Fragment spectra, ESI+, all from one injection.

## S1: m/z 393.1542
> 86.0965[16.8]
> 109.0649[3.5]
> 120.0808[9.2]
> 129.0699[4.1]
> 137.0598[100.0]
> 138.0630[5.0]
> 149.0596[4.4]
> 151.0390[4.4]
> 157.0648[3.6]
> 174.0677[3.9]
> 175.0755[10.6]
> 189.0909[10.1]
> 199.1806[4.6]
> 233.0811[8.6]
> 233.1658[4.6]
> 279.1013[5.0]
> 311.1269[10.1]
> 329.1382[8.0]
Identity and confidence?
Low-mass fragments fit 120.0808 C8H10N+, 86.0965 C5H12N+. Often a marker: 86.0965 (leucine or isoleucine immonium); isomers are possible. RT 2.4 min.

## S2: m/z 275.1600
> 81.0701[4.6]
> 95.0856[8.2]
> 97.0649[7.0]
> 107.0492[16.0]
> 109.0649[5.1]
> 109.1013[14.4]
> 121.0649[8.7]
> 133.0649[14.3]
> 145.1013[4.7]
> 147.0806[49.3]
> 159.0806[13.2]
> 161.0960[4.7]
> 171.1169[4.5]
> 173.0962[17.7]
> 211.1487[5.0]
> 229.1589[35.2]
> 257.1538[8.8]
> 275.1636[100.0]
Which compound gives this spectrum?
Low-mass fragments fit 121.0649 C8H9O+, 109.1013 C8H13+, 109.0649 C7H9O+, 107.0492 C7H7O+, 97.0649 C6H9O+, 95.0856 C7H11+, 81.0701 C6H9+. RT 2.5 min.

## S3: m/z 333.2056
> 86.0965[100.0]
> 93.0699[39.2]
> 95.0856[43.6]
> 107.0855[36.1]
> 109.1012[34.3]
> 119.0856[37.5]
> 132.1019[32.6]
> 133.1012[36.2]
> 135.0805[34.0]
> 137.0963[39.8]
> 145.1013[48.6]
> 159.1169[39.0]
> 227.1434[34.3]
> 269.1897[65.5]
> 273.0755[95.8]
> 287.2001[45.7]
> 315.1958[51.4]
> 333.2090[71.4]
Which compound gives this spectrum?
Losses from the precursor: H2O to 315.1958, CH2O2 to 287.2001, CH2O2 + H2O to 269.1897. Low-mass fragments fit 137.0963 C9H13O+, 135.0805 C9H11O+, 119.0856 C9H11+, 109.1012 C8H13+, 107.0855 C8H11+, 95.0856 C7H11+, 93.0699 C7H9+, 86.0965 C5H12N+. Often a marker: 86.0965 (leucine or isoleucine immonium); isomers are possible. RT 2.5 min.

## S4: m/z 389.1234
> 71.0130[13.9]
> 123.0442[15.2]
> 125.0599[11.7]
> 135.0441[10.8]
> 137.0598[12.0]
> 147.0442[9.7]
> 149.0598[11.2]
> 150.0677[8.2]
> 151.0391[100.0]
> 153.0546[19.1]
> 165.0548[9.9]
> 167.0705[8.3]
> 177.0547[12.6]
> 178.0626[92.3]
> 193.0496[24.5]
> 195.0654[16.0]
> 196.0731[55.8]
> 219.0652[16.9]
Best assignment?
Main product ions: 193.0496 C10H9O4+, 153.0546 C8H9O3+, 151.0391 C8H7O3+. Likely formula C20H20O8 ([M+H]+, ion C20H21O8+). RT 2.5 min.
Candidates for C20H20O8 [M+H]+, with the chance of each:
COc1cc(C2Oc3cc(C=CC=O)cc(OC)c3OC2CO)cc(O)c1O: 27%
not listed: 73%

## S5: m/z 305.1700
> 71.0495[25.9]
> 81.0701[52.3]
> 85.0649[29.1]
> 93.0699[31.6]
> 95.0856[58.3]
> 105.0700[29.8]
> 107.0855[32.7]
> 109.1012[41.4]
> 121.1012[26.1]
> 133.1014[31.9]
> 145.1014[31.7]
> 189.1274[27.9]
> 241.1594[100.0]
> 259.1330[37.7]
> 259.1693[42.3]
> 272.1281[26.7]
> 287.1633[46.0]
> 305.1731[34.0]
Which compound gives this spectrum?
Low-mass fragments fit 109.1012 C8H13+, 107.0855 C8H11+, 105.0700 C8H9+, 95.0856 C7H11+, 93.0699 C7H9+, 85.0649 C5H9O+, 81.0701 C6H9+, 71.0495 C4H7O+. RT 2.5 min.

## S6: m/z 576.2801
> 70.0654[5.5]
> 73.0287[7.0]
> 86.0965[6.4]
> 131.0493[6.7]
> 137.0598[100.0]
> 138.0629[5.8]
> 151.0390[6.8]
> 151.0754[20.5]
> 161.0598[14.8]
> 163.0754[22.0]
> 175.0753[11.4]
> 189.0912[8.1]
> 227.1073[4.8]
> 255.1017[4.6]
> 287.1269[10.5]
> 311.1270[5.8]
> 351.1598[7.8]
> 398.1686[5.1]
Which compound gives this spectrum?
[M+NH4]+ of C30H38O10; a weak lead is COc1cc(CC(CO)C(CO)Cc2ccc(OC(CO)C(O)c3ccc(O)c(OC)c3)c(OC)c2)ccc1O or something close to it. Class: Dibenzylbutane lignans. RT 2.5 min.
Candidates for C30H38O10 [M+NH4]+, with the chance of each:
COc1cc(CC(CO)C(CO)Cc2ccc(OC(CO)C(O)c3ccc(O)c(OC)c3)c(OC)c2)ccc1O: 33%
not listed: 67%

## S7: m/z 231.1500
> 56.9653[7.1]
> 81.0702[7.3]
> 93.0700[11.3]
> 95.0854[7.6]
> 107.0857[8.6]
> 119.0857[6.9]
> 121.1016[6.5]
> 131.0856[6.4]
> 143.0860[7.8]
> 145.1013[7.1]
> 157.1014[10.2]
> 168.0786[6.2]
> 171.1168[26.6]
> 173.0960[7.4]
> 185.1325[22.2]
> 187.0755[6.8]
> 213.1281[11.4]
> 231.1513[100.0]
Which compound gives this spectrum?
Low-mass fragments fit 171.1168 C13H15+, 157.1014 C12H13+, 143.0860 C11H11+, 119.0857 C9H11+, 107.0857 C8H11+, 95.0854 C7H11+, 93.0700 C7H9+, 81.0702 C6H9+. RT 2.5 min.

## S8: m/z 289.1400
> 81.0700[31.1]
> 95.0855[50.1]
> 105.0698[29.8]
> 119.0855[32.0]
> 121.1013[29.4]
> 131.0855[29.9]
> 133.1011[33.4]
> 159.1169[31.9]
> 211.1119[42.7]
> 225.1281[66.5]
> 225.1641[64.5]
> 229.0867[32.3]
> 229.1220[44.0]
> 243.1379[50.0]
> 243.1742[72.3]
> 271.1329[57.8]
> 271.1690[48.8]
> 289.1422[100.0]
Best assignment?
Ion formula probably C15H22NaO4+. Another ion of the same compound would help confirm this. RT 2.5 min.

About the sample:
Source given for the study: environmental samples
MS platform: Q Exactive
Preparation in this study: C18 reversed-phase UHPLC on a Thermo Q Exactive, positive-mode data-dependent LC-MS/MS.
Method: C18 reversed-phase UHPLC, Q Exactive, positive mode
Title: EMP 500 Metabolomics
Keywords: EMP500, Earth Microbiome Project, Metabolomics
